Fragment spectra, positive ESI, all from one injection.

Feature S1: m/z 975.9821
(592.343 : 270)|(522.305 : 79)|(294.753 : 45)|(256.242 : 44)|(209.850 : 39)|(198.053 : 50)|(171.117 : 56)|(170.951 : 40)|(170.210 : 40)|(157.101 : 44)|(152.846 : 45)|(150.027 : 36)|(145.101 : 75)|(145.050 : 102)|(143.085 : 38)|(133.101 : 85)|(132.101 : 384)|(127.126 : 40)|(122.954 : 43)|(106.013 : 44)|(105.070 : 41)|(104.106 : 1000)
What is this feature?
Small ions: 145.101 C11H13+, 145.050 C7H5N4+, 133.101 C10H13+, 132.101 C6H14NO2+, 104.106 C5H14NO+. Commonly read as 104.106 (choline), though other structures fit. RT = 512 s

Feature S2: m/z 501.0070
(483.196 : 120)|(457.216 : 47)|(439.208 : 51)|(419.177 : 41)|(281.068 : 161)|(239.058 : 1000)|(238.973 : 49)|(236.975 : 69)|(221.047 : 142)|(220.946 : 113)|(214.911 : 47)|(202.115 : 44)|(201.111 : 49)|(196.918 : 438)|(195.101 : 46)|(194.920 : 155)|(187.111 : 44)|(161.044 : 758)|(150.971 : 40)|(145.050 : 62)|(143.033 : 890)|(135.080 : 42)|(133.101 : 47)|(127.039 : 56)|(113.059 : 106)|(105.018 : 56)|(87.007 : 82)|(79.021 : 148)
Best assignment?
Small ions: 161.044 C6H9O5+, 145.050 C7H5N4+, 143.033 C6H7O4+, 127.039 C6H7O3+, 113.059 C6H9O2+, 105.018 C3H5O4+, 87.007 C3H3O3+. RT = 318 s

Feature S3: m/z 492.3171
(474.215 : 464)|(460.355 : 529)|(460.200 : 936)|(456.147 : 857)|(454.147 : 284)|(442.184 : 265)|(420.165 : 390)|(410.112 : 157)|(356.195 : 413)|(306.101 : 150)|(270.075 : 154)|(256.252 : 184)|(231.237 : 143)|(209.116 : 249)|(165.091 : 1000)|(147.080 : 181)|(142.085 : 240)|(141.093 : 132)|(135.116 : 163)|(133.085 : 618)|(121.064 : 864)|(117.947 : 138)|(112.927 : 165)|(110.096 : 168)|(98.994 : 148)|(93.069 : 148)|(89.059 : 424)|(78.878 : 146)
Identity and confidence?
Small ions: 165.091 C10H13O2+, 135.116 C10H15+, 121.064 C8H9O+, 110.096 C7H12N+, 93.069 C7H9+, 89.059 C4H9O2+. Commonly read as 89.059 (polyethylene glycol unit), though other structures fit. RT = 369 s

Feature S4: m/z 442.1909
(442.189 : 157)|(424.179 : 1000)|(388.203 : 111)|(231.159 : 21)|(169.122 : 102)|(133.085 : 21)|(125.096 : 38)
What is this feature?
Precursor loses H2O to 424.179. Small ions: 169.122 C10H17O2+. Formula candidates: C23H34Cl2NO3+, score 0.11. RT = 330 s

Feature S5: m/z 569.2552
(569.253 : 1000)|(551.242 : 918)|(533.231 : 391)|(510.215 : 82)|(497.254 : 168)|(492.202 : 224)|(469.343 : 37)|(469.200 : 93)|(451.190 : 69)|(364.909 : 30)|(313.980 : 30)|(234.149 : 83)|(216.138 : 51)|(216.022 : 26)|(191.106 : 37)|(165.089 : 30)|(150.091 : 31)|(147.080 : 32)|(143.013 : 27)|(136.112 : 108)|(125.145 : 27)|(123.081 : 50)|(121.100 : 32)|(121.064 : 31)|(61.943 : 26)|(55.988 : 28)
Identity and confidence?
Precursor loses H2O to 551.242, 2 H2O to 533.231. RT = 349 s

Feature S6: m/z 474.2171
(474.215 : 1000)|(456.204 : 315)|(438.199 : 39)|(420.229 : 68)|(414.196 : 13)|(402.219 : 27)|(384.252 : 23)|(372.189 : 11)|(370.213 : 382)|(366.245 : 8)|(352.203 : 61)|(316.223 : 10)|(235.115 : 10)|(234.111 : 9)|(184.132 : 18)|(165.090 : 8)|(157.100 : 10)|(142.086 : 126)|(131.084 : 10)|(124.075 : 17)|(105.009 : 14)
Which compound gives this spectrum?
Precursor loses H2O to 456.204. Small ions: 142.086 C7H12NO2+. RT = 379 s

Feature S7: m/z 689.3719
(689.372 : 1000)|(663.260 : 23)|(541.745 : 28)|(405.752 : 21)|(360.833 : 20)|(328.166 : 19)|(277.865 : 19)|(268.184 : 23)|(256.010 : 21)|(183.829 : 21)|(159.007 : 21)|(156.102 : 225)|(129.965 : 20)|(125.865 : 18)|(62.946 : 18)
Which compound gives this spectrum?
The ion is C32H58NaO14+. This ion alone may not settle the call. RT = 394 s

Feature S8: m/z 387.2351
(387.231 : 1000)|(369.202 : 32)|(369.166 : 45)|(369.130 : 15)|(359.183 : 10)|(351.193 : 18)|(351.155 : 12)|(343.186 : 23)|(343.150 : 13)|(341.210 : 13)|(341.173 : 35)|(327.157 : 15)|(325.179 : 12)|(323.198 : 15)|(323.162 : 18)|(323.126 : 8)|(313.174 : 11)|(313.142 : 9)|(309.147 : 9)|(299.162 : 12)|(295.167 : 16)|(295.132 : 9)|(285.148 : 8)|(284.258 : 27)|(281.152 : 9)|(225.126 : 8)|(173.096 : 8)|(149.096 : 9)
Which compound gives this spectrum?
Tentative composition C18H36NaO7+. This ion alone may not settle the call. RT = 356 s

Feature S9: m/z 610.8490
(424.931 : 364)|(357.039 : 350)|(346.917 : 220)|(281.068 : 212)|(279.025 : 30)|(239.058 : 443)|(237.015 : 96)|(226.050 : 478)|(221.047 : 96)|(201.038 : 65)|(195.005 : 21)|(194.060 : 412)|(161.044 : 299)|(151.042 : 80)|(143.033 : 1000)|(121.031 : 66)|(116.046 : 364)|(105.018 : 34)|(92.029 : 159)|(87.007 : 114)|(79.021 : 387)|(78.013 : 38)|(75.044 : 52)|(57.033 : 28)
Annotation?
Small ions: 161.044 C6H9O5+, 143.033 C6H7O4+, 87.007 C3H3O3+, 75.044 C3H7O2+. RT = 313 s

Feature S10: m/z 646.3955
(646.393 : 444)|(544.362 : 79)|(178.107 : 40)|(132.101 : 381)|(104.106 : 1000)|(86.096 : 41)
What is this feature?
Formula candidates: C36H56NO9+, score 0.75. Under C36H56NO9+: fragments: 544.362 C32H50NO6+, 178.107 C7H16NO4+. RT = 544 s

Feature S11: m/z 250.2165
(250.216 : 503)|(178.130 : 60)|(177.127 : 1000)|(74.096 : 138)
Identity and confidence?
Likely formula C16H27NO ([M+H]+, ion C16H28NO+). Likely class: Benzene and substituted derivatives. RT = 350 s.
Peak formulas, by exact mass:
  74.096 C4H12N+
  177.127 C12H17O+
  250.216 C16H28NO+ (precursor)

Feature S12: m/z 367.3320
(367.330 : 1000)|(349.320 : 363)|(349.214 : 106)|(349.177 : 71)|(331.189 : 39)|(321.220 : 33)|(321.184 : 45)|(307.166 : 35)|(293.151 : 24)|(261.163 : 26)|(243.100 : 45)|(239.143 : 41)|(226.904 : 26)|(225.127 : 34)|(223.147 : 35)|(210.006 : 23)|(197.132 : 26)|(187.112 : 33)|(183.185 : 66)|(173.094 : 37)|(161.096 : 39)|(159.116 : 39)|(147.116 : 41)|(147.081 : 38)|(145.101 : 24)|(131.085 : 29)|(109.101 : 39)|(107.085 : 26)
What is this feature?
Tentative composition C22H43N2O2+. RT = 506 s.
Peak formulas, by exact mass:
  107.085 C8H11+
  109.101 C8H13+
  131.085 C10H11+
  145.101 C11H13+
  147.081 C10H11O+
  147.116 C11H15+
  159.116 C12H15+
  183.185 C11H23N2+
  187.112 C13H15O+
  197.132 C15H17+
  349.320 C22H41N2O+
  367.330 C22H43N2O2+ (precursor)

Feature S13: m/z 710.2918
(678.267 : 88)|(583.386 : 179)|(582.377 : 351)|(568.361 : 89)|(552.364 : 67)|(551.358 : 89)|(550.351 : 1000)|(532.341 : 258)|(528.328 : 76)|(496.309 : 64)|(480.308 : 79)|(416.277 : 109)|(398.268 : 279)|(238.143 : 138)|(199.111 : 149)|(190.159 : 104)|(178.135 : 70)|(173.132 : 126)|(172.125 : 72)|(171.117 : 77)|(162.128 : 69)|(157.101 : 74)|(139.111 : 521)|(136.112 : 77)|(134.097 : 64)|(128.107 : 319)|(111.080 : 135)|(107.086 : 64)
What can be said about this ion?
Small ions: 173.132 C13H17+, 139.111 C9H15O+, 128.107 C7H14NO+, 111.080 C7H11O+, 107.086 C8H11+. RT = 489 s

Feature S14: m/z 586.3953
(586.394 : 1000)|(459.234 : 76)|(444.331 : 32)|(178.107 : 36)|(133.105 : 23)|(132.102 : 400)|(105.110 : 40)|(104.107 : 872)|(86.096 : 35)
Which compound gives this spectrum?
Formula candidates: C31H56NO9+, score 0.79. Under C31H56NO9+: main product ions: 178.107 C7H16NO4+, 132.102 C6H14NO2+, 104.107 C5H14NO+, 86.096 C5H12N+. RT = 546 s

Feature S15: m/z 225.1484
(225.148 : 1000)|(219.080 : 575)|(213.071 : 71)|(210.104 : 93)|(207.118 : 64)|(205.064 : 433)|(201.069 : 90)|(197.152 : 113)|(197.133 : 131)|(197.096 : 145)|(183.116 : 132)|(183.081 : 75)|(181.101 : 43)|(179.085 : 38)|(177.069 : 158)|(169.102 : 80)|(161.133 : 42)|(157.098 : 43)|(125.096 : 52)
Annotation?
Tentative composition C13H21O3+. A better scan would help confirm this. RT = 356 s

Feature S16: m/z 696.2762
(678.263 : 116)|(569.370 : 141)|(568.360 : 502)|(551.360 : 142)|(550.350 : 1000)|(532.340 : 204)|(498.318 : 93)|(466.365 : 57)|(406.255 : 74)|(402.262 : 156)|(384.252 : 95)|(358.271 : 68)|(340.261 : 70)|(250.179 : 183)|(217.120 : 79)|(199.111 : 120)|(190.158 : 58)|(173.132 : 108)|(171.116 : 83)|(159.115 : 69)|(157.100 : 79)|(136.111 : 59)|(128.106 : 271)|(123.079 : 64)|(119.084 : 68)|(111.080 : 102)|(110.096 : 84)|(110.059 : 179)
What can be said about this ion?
Precursor loses H2O to 678.263. Small ions: 173.132 C13H17+, 171.116 C13H15+, 136.111 C9H14N+, 128.106 C7H14NO+, 123.079 C8H11O+, 111.080 C7H11O+, 110.096 C7H12N+, 110.059 C6H8NO+. RT = 417 s

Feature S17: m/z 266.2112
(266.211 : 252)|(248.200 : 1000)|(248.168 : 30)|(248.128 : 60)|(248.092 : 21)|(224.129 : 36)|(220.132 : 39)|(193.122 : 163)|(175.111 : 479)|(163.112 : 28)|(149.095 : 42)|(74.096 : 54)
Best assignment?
Likely formula C16H27NO2 ([M+H]+, ion C16H28NO2+). RT = 286 s.
Peak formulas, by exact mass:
  74.096 C4H12N+
  149.095 C10H13O+
  193.122 C12H17O2+
  248.200 C16H26NO+
  266.211 C16H28NO2+ (precursor)

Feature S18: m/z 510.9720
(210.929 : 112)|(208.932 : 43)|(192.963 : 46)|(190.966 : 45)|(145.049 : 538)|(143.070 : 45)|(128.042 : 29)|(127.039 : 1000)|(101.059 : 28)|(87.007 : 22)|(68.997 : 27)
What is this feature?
Small ions: 145.049 C6H9O4+, 127.039 C6H7O3+. RT = 313 s

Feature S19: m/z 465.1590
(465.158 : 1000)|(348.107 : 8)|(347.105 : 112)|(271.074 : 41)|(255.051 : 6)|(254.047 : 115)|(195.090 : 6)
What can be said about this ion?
Formula candidates: C24H25N4O4S+, score 0.70. Top candidate: [M+H]+ of C24H24N4O4S. Under C24H25N4O4S+: fragment formulas: 347.105 C17H19N2O4S+, 254.047 C11H12NO4S+. RT = 488 s

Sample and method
Source given for the study: environmental samples
Mass spectrometer: LTQ Orbitrap Elite
Run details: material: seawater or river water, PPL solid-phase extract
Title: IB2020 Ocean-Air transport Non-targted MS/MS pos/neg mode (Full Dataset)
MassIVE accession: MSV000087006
